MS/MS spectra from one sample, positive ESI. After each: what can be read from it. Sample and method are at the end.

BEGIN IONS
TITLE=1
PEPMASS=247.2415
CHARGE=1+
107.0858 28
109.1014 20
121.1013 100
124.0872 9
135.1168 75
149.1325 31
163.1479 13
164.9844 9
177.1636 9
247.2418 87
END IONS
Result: Fragments with one fitting formula: 163.1479 C12H19+, 149.1325 C11H17+, 135.1168 C10H15+, 109.1014 C8H13+, 107.0858 C8H11+. RT 6.7 min.

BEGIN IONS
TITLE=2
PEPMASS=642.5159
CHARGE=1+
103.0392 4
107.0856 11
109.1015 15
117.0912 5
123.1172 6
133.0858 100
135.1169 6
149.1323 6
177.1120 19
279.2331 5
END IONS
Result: Fragments with one fitting formula: 149.1323 C11H17+, 135.1169 C10H15+, 133.0858 C6H13O3+, 123.1172 C9H15+, 117.0912 C6H13O2+, 109.1015 C8H13+, 107.0856 C8H11+. Commonly read as 133.0858 (polyethylene glycol unit), though other structures fit. RT 6.4 min.

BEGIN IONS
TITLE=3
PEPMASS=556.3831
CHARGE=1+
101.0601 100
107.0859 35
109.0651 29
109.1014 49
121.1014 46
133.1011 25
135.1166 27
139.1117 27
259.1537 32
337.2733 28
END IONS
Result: Fragments with one fitting formula: 139.1117 C9H15O+, 135.1166 C10H15+, 133.1011 C10H13+, 109.1014 C8H13+, 109.0651 C7H9O+, 107.0859 C8H11+, 101.0601 C5H9O2+. RT 6.9 min.

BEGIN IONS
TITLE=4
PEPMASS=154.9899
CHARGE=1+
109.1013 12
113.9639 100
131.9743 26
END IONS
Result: Probably not a sample metabolite as such: iron adduct ion, FeC4H7N2O+. RT 7.0 min.

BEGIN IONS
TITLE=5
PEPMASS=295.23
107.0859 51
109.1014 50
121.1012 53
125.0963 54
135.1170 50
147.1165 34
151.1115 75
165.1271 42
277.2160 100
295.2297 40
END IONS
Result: No annotation. RT 6.7 min.

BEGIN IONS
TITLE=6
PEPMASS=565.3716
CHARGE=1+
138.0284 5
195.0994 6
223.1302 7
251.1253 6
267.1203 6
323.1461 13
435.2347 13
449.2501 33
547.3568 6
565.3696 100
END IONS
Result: Not annotated. RT 6.5 min.

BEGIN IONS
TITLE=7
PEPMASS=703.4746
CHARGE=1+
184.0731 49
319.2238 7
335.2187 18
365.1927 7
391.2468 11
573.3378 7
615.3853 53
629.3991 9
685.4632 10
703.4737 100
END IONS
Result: No confident match or formula. RT 6.9 min.

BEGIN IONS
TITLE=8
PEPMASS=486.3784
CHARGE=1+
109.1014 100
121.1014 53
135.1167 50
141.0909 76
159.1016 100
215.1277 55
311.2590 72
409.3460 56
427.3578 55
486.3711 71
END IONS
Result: Fragments with one fitting formula: 159.1016 C8H15O3+, 141.0909 C8H13O2+, 135.1167 C10H15+, 109.1014 C8H13+. RT 7.0 min.

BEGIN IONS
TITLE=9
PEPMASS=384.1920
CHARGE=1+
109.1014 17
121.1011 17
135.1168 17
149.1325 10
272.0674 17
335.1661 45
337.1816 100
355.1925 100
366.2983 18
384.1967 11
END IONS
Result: Fragments with one fitting formula: 149.1325 C11H17+, 135.1168 C10H15+, 109.1014 C8H13+. RT 6.6 min.

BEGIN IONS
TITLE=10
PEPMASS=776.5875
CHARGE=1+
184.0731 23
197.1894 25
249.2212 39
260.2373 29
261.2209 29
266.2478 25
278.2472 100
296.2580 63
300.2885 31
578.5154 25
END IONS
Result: No confident match or formula. RT 6.9 min.

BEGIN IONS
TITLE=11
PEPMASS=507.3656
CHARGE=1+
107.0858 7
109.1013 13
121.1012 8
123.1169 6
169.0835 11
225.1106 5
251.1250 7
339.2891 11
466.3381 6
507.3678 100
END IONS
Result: Fragments with one fitting formula: 123.1169 C9H15+, 109.1013 C8H13+, 107.0858 C8H11+. RT 7.0 min.

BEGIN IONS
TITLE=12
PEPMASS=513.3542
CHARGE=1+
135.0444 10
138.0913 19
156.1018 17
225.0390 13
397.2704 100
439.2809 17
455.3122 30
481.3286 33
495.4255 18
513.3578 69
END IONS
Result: Fragments with one fitting formula: 156.1018 C8H14NO2+, 138.0913 C8H12NO+. RT 6.7 min.

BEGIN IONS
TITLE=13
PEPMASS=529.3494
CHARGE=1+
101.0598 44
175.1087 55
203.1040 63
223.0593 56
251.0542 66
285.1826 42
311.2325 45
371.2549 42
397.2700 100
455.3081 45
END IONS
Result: Fragments with one fitting formula: 101.0598 C5H9O2+. RT 7.0 min.

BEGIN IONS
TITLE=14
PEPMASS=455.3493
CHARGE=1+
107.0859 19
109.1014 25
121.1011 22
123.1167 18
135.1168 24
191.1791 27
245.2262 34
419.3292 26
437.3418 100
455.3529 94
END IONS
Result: Fragments with one fitting formula: 135.1168 C10H15+, 123.1167 C9H15+, 109.1014 C8H13+, 107.0859 C8H11+. RT 6.5 min.

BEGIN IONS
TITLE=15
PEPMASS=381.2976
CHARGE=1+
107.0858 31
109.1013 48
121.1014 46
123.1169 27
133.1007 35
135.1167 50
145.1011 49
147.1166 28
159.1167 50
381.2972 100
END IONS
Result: Fragments with one fitting formula: 159.1167 C12H15+, 147.1166 C11H15+, 145.1011 C11H13+, 135.1167 C10H15+, 133.1007 C10H13+, 123.1169 C9H15+, 109.1013 C8H13+, 107.0858 C8H11+. RT 7.1 min.

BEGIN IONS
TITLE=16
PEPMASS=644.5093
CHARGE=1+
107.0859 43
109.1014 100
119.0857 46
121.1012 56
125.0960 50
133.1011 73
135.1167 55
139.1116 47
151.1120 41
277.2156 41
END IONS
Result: Fragments with one fitting formula: 151.1120 C10H15O+, 139.1116 C9H15O+, 135.1167 C10H15+, 133.1011 C10H13+, 125.0960 C8H13O+, 119.0857 C9H11+, 109.1014 C8H13+, 107.0859 C8H11+. RT 6.7 min.

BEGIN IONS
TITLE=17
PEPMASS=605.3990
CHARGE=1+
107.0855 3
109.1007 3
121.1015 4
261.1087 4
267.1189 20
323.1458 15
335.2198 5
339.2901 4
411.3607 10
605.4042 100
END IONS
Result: Fragments with one fitting formula: 109.1007 C8H13+, 107.0855 C8H11+. RT 7.0 min.

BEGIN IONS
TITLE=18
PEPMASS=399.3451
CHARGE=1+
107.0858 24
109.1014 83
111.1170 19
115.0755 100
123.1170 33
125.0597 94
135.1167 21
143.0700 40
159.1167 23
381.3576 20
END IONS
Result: Fragments with one fitting formula: 159.1167 C12H15+, 143.0700 C7H11O3+, 135.1167 C10H15+, 125.0597 C7H9O2+, 123.1170 C9H15+, 115.0755 C6H11O2+, 111.1170 C8H15+, 109.1014 C8H13+, 107.0858 C8H11+. RT 7.1 min.

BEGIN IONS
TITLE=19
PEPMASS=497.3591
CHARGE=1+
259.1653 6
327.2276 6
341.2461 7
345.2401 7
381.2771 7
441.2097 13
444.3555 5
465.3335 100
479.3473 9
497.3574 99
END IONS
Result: No confident match or formula. RT 6.7 min.

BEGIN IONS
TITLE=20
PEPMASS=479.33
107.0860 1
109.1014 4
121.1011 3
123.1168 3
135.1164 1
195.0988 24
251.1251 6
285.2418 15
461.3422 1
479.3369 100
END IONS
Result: Fragments with one fitting formula: 135.1164 C10H15+, 123.1168 C9H15+, 109.1014 C8H13+, 107.0860 C8H11+. RT 7.1 min.

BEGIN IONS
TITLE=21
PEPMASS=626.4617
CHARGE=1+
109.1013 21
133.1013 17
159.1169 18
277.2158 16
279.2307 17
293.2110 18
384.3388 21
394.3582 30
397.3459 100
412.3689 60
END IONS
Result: Fragments with one fitting formula: 159.1169 C12H15+, 133.1013 C10H13+, 109.1013 C8H13+. RT 6.8 min.

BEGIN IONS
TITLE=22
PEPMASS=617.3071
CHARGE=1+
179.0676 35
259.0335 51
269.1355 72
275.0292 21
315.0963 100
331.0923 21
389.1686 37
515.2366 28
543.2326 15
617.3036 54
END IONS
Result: Unknown. RT 6.9 min.

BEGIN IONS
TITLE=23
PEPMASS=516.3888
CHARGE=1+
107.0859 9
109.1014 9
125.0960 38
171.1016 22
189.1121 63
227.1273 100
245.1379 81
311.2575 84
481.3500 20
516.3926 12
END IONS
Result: Fragments with one fitting formula: 171.1016 C9H15O3+, 125.0960 C8H13O+, 109.1014 C8H13+, 107.0859 C8H11+. RT 6.7 min.

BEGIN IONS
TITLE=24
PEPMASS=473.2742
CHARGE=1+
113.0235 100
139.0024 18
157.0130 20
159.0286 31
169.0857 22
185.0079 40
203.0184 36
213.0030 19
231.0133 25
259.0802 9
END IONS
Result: Fragments with one fitting formula: 113.0235 C5H5O3+. RT 6.6 min.

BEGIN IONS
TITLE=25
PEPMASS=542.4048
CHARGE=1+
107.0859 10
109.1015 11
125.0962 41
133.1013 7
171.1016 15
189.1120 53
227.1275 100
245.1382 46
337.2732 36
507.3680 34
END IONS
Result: Fragments with one fitting formula: 171.1016 C9H15O3+, 133.1013 C10H13+, 125.0962 C8H13O+, 109.1015 C8H13+, 107.0859 C8H11+. RT 6.9 min.

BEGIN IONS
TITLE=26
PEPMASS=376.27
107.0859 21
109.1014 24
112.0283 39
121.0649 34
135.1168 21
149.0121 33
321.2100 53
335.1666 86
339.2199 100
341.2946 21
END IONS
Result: Fragments with one fitting formula: 135.1168 C10H15+, 121.0649 C8H9O+, 109.1014 C8H13+, 107.0859 C8H11+. RT 6.7 min.

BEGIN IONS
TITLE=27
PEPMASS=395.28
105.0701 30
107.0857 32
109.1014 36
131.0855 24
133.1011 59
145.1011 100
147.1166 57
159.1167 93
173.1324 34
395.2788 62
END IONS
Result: Fragments with one fitting formula: 173.1324 C13H17+, 159.1167 C12H15+, 147.1166 C11H15+, 145.1011 C11H13+, 133.1011 C10H13+, 131.0855 C10H11+, 109.1014 C8H13+, 107.0857 C8H11+, 105.0701 C8H9+. RT 7.0 min.

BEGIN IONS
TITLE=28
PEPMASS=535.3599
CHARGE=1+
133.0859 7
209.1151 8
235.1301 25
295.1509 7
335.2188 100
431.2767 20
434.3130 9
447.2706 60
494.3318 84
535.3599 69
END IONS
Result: Fragments with one fitting formula: 133.0859 C6H13O3+. RT 7.0 min.

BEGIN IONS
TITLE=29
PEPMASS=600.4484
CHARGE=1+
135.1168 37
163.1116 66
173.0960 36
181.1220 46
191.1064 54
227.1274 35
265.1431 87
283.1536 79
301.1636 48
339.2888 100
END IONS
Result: Fragments with one fitting formula: 163.1116 C11H15O+, 135.1168 C10H15+. RT 6.9 min.

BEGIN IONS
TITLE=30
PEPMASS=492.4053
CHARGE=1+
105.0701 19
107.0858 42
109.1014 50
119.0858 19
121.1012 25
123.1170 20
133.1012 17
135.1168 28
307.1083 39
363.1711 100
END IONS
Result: Fragments with one fitting formula: 135.1168 C10H15+, 133.1012 C10H13+, 123.1170 C9H15+, 119.0858 C9H11+, 109.1014 C8H13+, 107.0858 C8H11+, 105.0701 C8H9+. RT 6.9 min.

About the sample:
The study covers: Homo sapiens, Felis catus
Instrument: qExactive
Study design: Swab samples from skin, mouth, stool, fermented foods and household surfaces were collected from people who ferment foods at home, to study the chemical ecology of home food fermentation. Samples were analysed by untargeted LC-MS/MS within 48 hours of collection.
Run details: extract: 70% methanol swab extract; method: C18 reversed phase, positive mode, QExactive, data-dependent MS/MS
Project: Fermentation Festival Samples GNPS
Tags: Fermentation
